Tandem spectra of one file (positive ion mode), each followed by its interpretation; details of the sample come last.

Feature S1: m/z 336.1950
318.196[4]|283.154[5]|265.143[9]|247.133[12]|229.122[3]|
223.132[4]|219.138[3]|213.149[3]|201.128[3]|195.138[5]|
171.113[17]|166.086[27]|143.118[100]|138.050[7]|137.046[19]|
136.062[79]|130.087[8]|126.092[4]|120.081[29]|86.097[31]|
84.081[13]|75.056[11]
Fragments with one fitting formula: 143.118 C7H15N2O+, 136.062 C5H6N5+, 130.087 C6H12NO2+, 120.081 C8H10N+, 86.097 C5H12N+, 84.081 C5H10N+, 75.056 C2H7N2O+. Commonly read as 136.062 (protonated adenine), 120.081 (phenylalanine immonium), 86.097 (leucine or isoleucine immonium), though other structures fit. RT = 247 s

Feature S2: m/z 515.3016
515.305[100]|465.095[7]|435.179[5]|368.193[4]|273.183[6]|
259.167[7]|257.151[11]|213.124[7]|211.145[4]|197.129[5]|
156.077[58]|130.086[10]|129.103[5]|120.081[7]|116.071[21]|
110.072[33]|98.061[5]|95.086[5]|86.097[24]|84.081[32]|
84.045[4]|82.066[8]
Fragments with one fitting formula: 156.077 C6H10N3O2+, 129.103 C6H13N2O+, 120.081 C8H10N+, 116.071 C5H10NO2+, 98.061 C5H8NO+, 95.086 C7H11+, 86.097 C5H12N+, 84.081 C5H10N+, 84.045 C4H6NO+, 82.066 C5H8N+. Commonly read as 86.097 (leucine or isoleucine immonium), 84.081 (lysine or pipecolate immonium), though other structures fit. RT = 281 s

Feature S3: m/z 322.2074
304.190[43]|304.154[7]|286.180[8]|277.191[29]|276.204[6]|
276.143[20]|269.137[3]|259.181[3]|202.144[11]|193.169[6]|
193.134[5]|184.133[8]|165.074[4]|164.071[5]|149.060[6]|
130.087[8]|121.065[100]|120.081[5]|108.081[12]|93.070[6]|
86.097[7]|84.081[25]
Fragments with one fitting formula: 121.065 C8H9O+, 120.081 C8H10N+, 108.081 C7H10N+, 93.070 C7H9+, 86.097 C5H12N+, 84.081 C5H10N+. Commonly read as 84.081 (lysine or pipecolate immonium), though other structures fit. RT = 258 s

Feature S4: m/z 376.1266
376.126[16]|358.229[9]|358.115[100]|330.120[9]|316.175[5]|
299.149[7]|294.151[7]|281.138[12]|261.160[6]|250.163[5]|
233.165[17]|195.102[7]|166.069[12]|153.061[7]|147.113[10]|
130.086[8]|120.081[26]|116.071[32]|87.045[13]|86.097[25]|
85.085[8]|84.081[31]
Fragments with one fitting formula: 147.113 C6H15N2O2+, 130.086 C6H12NO2+, 120.081 C8H10N+, 116.071 C5H10NO2+, 87.045 C4H7O2+, 86.097 C5H12N+, 84.081 C5H10N+. Commonly read as 120.081 (phenylalanine immonium), 86.097 (leucine or isoleucine immonium), 84.081 (lysine or pipecolate immonium), though other structures fit. RT = 232 s

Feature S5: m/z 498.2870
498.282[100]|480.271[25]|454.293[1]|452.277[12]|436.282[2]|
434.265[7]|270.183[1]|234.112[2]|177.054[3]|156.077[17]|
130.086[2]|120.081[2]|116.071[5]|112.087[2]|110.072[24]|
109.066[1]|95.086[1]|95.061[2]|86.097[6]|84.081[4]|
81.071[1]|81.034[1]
Fragments with one fitting formula: 156.077 C6H10N3O2+, 130.086 C6H12NO2+, 120.081 C8H10N+, 116.071 C5H10NO2+, 109.066 C7H9O+, 95.086 C7H11+, 95.061 C5H7N2+, 86.097 C5H12N+, 84.081 C5H10N+, 81.071 C6H9+, 81.034 C5H5O+. Commonly read as 86.097 (leucine or isoleucine immonium), 84.081 (lysine or pipecolate immonium), though other structures fit. RT = 265 s

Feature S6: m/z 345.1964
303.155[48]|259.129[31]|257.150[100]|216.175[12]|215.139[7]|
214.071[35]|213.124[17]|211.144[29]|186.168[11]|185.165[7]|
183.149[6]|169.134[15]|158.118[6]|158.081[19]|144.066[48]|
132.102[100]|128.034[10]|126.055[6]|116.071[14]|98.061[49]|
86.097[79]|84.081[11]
Fragments with one fitting formula: 144.066 C6H10NO3+, 132.102 C6H14NO2+, 128.034 C5H6NO3+, 126.055 C6H8NO2+, 116.071 C5H10NO2+, 98.061 C5H8NO+, 86.097 C5H12N+, 84.081 C5H10N+. Commonly read as 86.097 (leucine or isoleucine immonium), though other structures fit. RT = 239 s

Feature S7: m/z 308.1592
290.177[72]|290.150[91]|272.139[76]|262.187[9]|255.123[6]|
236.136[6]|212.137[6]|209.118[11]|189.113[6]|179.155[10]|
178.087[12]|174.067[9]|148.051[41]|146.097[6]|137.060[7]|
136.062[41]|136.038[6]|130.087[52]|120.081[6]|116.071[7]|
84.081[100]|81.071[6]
Ion formula probably C15H22N3O4+. This scan alone may not settle the call. RT = 237 s.
Assigned peaks: 81.071 C6H9+; 84.081 C5H10N+; 116.071 C5H10NO2+; 120.081 C8H10N+; 130.087 C6H12NO2+; 137.060 C8H9O2+; 146.097 C10H12N+; 148.051 C7H6N3O+; 174.067 C9H8N3O+; 178.087 C10H12NO2+; 179.155 C11H19N2+; 189.113 C9H17O4+; 209.118 C12H17O3+ (C3H5N3O lost); 272.139 C15H18N3O2+ (2 H2O lost); 290.150 C15H20N3O3+ (H2O lost)

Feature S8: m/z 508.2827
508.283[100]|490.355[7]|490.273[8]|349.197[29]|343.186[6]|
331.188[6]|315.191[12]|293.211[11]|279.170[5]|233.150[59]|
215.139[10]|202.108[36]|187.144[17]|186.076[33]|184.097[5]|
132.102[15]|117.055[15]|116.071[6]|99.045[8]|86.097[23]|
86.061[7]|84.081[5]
Losses from the precursor: H2O to 490.273. Fragments with one fitting formula: 132.102 C6H14NO2+, 117.055 C5H9O3+, 116.071 C5H10NO2+, 99.045 C5H7O2+, 86.097 C5H12N+, 86.061 C4H8NO+, 84.081 C5H10N+. Commonly read as 86.097 (leucine or isoleucine immonium), though other structures fit. RT = 272 s

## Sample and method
Species: Mus musculus
Instrument: Q Exactive
Preparation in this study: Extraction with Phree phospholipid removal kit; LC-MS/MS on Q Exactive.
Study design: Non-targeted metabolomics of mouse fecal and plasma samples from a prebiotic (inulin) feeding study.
Extract: Phree phospholipid removal kit
Treatment: inulin prebiotic
Material: feces
Dataset: Plasma and Fecal Samples
MassIVE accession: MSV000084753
